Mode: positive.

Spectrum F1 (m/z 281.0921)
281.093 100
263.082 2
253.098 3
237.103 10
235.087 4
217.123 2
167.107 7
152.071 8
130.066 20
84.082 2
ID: Formula candidates: C16H13N2O3+ (score 0.83, explains 62%). If right, neutral C16H12N2O3, [M+H]+. If C16H13N2O3+: fragment formulas: 263.082 C16H11N2O2+, 253.098 C15H13N2O2+, 237.103 C15H13N2O+, 235.087 C15H11N2O+, 130.066 C9H8N+. Precursor loses H2O to 263.082, CO to 253.098, CO2 to 237.103, CH2O2 to 235.087. Elutes at 11.3 min.

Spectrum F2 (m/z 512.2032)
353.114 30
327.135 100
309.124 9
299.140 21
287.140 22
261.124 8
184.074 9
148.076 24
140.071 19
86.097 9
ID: Best ion formula, uncertain: C26H30N3O8+. Elutes at 11.4 min.
Peaks: 86.097 C5H12N+; 140.071 C7H10NO2+; 148.076 C9H10NO+; 261.124 C14H17N2O3+; 287.140 C16H19N2O3+; 299.140 C17H19N2O3+; 309.124 C18H17N2O3+; 327.135 C18H19N2O4+; 353.114 C19H17N2O5+

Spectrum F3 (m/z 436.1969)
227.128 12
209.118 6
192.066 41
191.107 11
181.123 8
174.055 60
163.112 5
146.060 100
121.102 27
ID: Best ion formula, uncertain: C22H30NO8+. Elutes at 11.3 min.
Peaks: 121.102 C9H13+; 146.060 C9H8NO+; 163.112 C11H15O+; 174.055 C10H8NO2+; 181.123 C11H17O2+; 191.107 C12H15O2+; 192.066 C10H10NO3+; 209.118 C12H17O3+; 227.128 C12H19O4+

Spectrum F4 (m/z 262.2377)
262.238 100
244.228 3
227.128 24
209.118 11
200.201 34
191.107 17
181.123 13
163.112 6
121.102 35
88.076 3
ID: [M+H]+ of C14H31NO3; a weak lead is 2-[2-(2-hydroxyethoxy)ethyl-octylamino]ethanol, CCCCCCCCN(CCO)CCOCCO or something close to it. Elutes at 11.3 min.

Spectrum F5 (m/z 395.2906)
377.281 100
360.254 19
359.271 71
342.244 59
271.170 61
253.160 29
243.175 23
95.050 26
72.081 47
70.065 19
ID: C22H39N2O4+; most likely C22H38N2O4 as [M+H]+. No structure assigned. A better scan would help confirm this. Elutes at 11.3 min.
Peaks: 70.065 C4H8N+; 72.081 C4H10N+; 95.050 C6H7O+; 342.244 C22H32NO2+; 359.271 C22H35N2O2+; 360.254 C22H34NO3+; 377.281 C22H37N2O3+

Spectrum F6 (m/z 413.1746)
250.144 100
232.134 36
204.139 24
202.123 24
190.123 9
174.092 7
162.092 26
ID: Formula candidates: C19H29N2O6S+ (score 0.56, explains 100%); C22H26ClN4O2+ (score 0.18, explains 97%). If right, neutral C19H28N2O6S, [M+H]+. If C19H29N2O6S+: assigned ions: 250.144 C14H20NO3+, 232.134 C14H18NO2+, 204.139 C13H18NO+, 202.123 C13H16NO+, 190.123 C12H16NO+, 174.092 C11H12NO+, 162.092 C10H12NO+. Elutes at 11.3 min.

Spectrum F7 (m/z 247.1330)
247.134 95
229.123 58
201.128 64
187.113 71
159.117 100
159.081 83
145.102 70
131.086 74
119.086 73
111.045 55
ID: Precursor loses H2O to 229.123, CH2O2 to 201.128, C2H4O2 to 187.113. By mass alone: 159.117 C12H15+, 145.102 C11H13+, 131.086 C10H11+, 119.086 C9H11+, 111.045 C6H7O2+. Elutes at 11.4 min.

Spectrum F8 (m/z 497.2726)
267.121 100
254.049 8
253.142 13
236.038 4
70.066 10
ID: Best ion formula, uncertain: C22H37N6O7+. The call may need more than this one scan. Elutes at 11.3 min.
Peaks: 70.066 C4H8N+
Ranked candidates for C22H36N6O7 [M+H]+: CCC(C)C(NC(=O)C1CCCN1C(=O)CN)C(=O)N1CCCC1C(=O)NC(CC(N)=O)C(=O)O 10%; none of these 90%

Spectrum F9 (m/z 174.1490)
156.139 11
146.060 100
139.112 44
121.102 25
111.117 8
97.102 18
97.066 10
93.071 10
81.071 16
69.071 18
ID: Best ion formula, uncertain: C9H20NO2+. Elutes at 11.4 min.
Peaks: 69.071 C5H9+; 81.071 C6H9+; 93.071 C7H9+; 97.066 C6H9O+; 97.102 C7H13+; 111.117 C8H15+; 121.102 C9H13+; 139.112 C9H15O+; 156.139 C9H18NO+
Ranked candidates: -Nonanolactone, CCCCCC1CCC(=O)O1 as [M+NH4]+ 7%; 3-hydroxynonanamide, CCCCCCC(O)CC(N)=O as [M+H]+ 7%; 4-hexyloxetan-2-one, CCCCCCC1CC(=O)O1 as [M+NH4]+ 4%; none of these 82%

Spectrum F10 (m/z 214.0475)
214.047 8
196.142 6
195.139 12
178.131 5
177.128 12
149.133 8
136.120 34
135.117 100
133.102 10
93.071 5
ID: Unknown. Elutes at 11.3 min.

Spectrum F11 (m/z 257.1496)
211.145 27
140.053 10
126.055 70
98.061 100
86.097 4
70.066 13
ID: C12H21N2O4+; most likely C12H20N2O4 as [M+H]+. No structure assigned. Class: Carboxylic acids and derivatives. Elutes at 11.3 min.
Peaks: 70.066 C4H8N+; 86.097 C5H12N+; 98.061 C5H8NO+; 126.055 C6H8NO2+; 211.145 C11H19N2O2+
Ranked candidates for C12H20N2O4 [M+H]+: CCC(C)C(NC(=O)CN1CCCC1=O)C(=O)O 16%; CCC(C)C(NC(=O)C1CCCN1C=O)C(=O)O (in silico) 12%; none of these 72%

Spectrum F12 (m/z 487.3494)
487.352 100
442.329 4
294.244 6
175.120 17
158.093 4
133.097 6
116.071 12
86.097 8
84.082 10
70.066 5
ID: Formula candidates: C24H47N4O6+ (score 0.41, explains 85%). Precursor loses CH3NO to 442.329. By mass alone: 158.093 C6H12N3O2+, 133.097 C5H13N2O2+, 116.071 C5H10NO2+, 86.097 C5H12N+, 84.082 C5H10N+, 70.066 C4H8N+. Elutes at 11.3 min.

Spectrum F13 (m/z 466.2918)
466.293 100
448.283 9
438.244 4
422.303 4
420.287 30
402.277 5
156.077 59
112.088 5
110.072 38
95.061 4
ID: Best ion formula, uncertain: C24H40N3O6+. A better scan would help confirm this. Elutes at 11.3 min.
Peaks: 95.061 C5H7N2+; 110.072 C5H8N3+; 112.088 C5H10N3+; 156.077 C6H10N3O2+; 402.277 C23H36N3O3+; 420.287 C23H38N3O4+; 422.303 C23H40N3O4+; 448.283 C24H38N3O5+; 466.293 precursor

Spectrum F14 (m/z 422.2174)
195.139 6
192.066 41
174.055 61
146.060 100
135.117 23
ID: Formula candidates: C22H32NO7+ (score 0.48, explains 91%). By mass alone: 135.117 C10H15+. Elutes at 11.3 min.

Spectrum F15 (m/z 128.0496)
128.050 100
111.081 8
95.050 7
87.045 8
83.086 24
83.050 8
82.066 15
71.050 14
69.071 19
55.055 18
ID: Best ion formula, uncertain: C9H6N+. The call may need more than this one scan. Elutes at 11.3 min.

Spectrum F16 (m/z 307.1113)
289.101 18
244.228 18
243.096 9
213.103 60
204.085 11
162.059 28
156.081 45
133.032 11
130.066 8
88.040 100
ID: Best ion formula, uncertain: C15H19N2O3S+. Elutes at 11.5 min.
Peaks: 88.040 C3H6NO2+; 130.066 C9H8N+; 133.032 C5H9O2S+; 156.081 C11H10N+; 162.059 C6H12NO2S+; 204.085 C12H14NS+; 213.103 C13H13N2O+; 243.096 C14H15N2S+; 289.101 C15H17N2O2S+

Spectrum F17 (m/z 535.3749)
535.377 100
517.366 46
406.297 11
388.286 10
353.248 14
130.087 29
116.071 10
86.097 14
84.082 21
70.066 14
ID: C30H51N2O6+; most likely C30H50N2O6 as [M+H]+. No structure assigned. Class: Steroids and steroid derivatives. Elutes at 11.5 min.
Peaks: 70.066 C4H8N+; 84.082 C5H10N+; 86.097 C5H12N+; 116.071 C5H10NO2+; 130.087 C6H12NO2+; 388.286 C24H38NO3+; 406.297 C24H40NO4+; 517.366 C30H49N2O5+; 535.377 precursor

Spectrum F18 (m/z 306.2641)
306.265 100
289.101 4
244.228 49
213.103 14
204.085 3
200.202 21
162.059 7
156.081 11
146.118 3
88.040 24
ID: Best ion formula, uncertain: C16H36NO4+. Elutes at 11.4 min.
Peaks: 88.040 C3H6NO2+; 146.118 C7H16NO2+; 200.202 C12H26NO+; 244.228 C14H30NO2+; 306.265 precursor
Ranked candidates for C16H35NO4 [M+H]+: OCCCCCCCCCCN(CCO)CCOCCO (in silico) 11%; none of these 89%

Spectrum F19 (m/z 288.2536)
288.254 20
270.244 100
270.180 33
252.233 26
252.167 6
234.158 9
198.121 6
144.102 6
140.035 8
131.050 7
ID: C16H34NO3+; most likely C16H33NO3 as [M+H]+. No structure assigned. Elutes at 11.4 min.
Peaks: 144.102 C7H14NO2+; 252.233 C16H30NO+; 270.244 C16H32NO2+; 288.254 precursor
Ranked candidates: 3-hydroxy-N-(2-hydroxyethyl)tetradecanamide, CCCCCCCCCCCC(O)CC(=O)NCCO as [M+H]+ (in silico) 11%; 2-(hydroxymethyl)-5-undecylpyrrolidine-3,4-diol, CCCCCCCCCCCC1NC(CO)C(O)C1O as [M+H]+ 6%; 16-oxohexadecanoic acid, O=CCCCCCCCCCCCCCCC(=O)O as [M+NH4]+ 4%; none of these 79%

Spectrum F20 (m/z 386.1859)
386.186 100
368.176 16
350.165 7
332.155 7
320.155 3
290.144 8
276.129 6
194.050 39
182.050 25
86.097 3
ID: Precursor loses H2O to 368.176, 2 H2O to 350.165, 3 H2O to 332.155. By mass alone: 86.097 C5H12N+. Elutes at 11.5 min.

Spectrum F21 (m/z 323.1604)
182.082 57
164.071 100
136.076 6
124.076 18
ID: Best ion formula, uncertain: C16H23N2O5+. Elutes at 11.4 min.
Peaks: 124.076 C7H10NO+; 136.076 C8H10NO+; 164.071 C9H10NO2+; 182.082 C9H12NO3+

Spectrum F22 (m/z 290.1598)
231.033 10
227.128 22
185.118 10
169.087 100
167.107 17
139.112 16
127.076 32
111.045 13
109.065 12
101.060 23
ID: C13H24NO6+; most likely C13H20O6 as [M+NH4]+. No structure assigned. Elutes at 11.3 min.
Peaks: 101.060 C5H9O2+; 109.065 C7H9O+; 111.045 C6H7O2+; 127.076 C7H11O2+; 139.112 C9H15O+; 167.107 C10H15O2+; 169.087 C9H13O3+; 185.118 C10H17O3+; 227.128 C12H19O4+

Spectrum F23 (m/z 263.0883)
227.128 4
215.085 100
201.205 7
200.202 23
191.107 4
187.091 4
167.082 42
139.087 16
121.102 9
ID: [M+H]+ of C10H18N2O2S2; a weak lead is 3,6-bis(2-methylsulfanylethyl)piperazine-2,5-dione, CSCCC1NC(=O)C(CCSC)NC1=O or something close to it. Elutes at 11.3 min.
Peaks: 121.102 C9H13+; 139.087 C7H11N2O+; 167.082 C8H11N2O2+; 187.091 C8H15N2OS+; 215.085 C9H15N2O2S+
Ranked candidates for C10H18N2O2S2 [M+H]+: 3,6-bis(2-methylsulfanylethyl)piperazine-2,5-dione, CSCCC1NC(=O)C(CCSC)NC1=O 30%; none of these 70%

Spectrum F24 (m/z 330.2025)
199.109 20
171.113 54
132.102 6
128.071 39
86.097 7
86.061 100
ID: Formula candidates: C15H28N3O5+ (score 0.28, explains 94%). By mass alone: 128.071 C6H10NO2+, 86.097 C5H12N+, 86.061 C4H8NO+. Elutes at 11.4 min.

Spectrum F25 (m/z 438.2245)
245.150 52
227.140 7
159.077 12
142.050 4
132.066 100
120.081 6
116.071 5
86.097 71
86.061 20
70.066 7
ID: Formula candidates: C21H32N3O7+ (score 0.43, explains 98%). By mass alone: 159.077 C6H11N2O3+, 132.066 C5H10NO3+, 120.081 C8H10N+, 86.097 C5H12N+, 86.061 C4H8NO+, 70.066 C4H8N+. Elutes at 11.4 min.

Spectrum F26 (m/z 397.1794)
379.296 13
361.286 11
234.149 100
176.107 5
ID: Formula candidates: C22H26ClN4O+ (score 0.19, explains 67%). Elutes at 11.3 min.

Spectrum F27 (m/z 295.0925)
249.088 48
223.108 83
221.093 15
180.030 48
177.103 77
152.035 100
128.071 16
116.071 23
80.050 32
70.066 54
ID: C13H15N2O6+; most likely C13H14N2O6 as [M+H]+. No structure assigned. Class: Carboxylic acids and derivatives. Elutes at 11.3 min.
Peaks: 70.066 C4H8N+; 80.050 C5H6N+; 116.071 C5H10NO2+; 128.071 C6H10NO2+; 152.035 C7H6NO3+; 177.103 C10H13N2O+; 180.030 C8H6NO4+; 221.093 C11H13N2O3+; 223.108 C11H15N2O3+; 249.088 C12H13N2O4+

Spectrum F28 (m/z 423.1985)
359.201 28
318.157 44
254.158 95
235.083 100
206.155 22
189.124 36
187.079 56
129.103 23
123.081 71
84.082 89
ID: C18H35N2O5S2+; most likely C18H34N2O5S2 as [M+H]+. No structure assigned. Class: Carboxylic acids and derivatives. Elutes at 11.3 min.
Peaks: 84.082 C5H10N+; 123.081 C8H11O+; 129.103 C6H13N2O+; 187.079 C9H15O2S+; 189.124 C8H17N2O3+; 206.155 C13H20NO+; 235.083 C10H19O2S2+; 254.158 C14H24NOS+; 318.157 C15H28NO2S2+; 359.201 C17H31N2O4S+

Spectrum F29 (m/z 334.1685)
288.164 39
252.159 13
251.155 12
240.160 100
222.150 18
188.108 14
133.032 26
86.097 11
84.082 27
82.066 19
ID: Formula candidates: C15H28NO5S+ (score 0.40, explains 73%). Precursor loses CH2O2 to 288.164. By mass alone: 86.097 C5H12N+, 84.082 C5H10N+, 82.066 C5H8N+. Elutes at 11.3 min.

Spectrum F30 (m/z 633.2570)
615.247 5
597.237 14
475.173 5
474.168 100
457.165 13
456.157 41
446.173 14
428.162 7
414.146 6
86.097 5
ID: C33H37N4O9+; most likely C33H36N4O9 as [M+H]+. No structure assigned. Elutes at 11.4 min.
Peaks: 86.097 C5H12N+; 414.146 C24H20N3O4+; 428.162 C25H22N3O4+; 446.173 C25H24N3O5+; 456.157 C26H22N3O5+; 457.165 C23H25N2O8+; 474.168 C26H24N3O6+; 597.237 C33H33N4O7+; 615.247 C33H35N4O8+

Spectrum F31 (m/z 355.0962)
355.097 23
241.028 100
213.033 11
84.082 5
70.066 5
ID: Formula candidates: C15H19N2O6S+ (score 0.66, explains 91%). If right, neutral C15H18N2O6S, [M+H]+. If C15H19N2O6S+: assigned ions: 241.028 C9H9N2O4S+, 213.033 C8H9N2O3S+, 84.082 C5H10N+, 70.066 C4H8N+. Elutes at 11.5 min.

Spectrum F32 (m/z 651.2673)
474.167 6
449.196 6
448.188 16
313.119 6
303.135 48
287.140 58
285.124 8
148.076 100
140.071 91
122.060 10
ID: C33H39N4O10+; most likely C33H38N4O10 as [M+H]+. No structure assigned. Elutes at 11.5 min.
Peaks: 122.060 C7H8NO+; 140.071 C7H10NO2+; 148.076 C9H10NO+; 285.124 C16H17N2O3+; 287.140 C16H19N2O3+; 303.135 C16H19N2O4+; 313.119 C17H17N2O4+; 448.188 C25H26N3O5+; 449.196 C22H29N2O8+; 474.167 C26H24N3O6+

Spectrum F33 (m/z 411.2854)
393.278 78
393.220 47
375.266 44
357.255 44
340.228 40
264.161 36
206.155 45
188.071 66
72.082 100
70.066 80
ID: C22H39N2O5+; most likely C22H38N2O5 as [M+H]+. No structure assigned. Elutes at 11.3 min.
Peaks: 70.066 C4H8N+; 72.082 C4H10N+; 188.071 C11H10NO2+; 206.155 C13H20NO+; 264.161 C15H22NO3+; 340.228 C22H30NO2+; 357.255 C22H33N2O2+; 375.266 C22H35N2O3+; 393.278 C22H37N2O4+

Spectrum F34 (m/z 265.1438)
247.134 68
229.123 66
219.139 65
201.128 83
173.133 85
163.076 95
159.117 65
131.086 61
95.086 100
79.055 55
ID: Precursor loses H2O to 247.134, 2 H2O to 229.123, CH2O2 to 219.139, CH2O2 + H2O to 201.128. By mass alone: 173.133 C13H17+, 159.117 C12H15+, 131.086 C10H11+, 95.086 C7H11+, 79.055 C6H7+. Elutes at 11.4 min.

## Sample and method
Species: Mus musculus
Acquired on: Q-Exactive
Study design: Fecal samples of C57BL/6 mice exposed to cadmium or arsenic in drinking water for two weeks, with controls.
This injection: strain: C57BL/6; time: 2 weeks exposure; medium: drinking water; method: nanoLC Q-Exactive positive DDA; material: feces
Title: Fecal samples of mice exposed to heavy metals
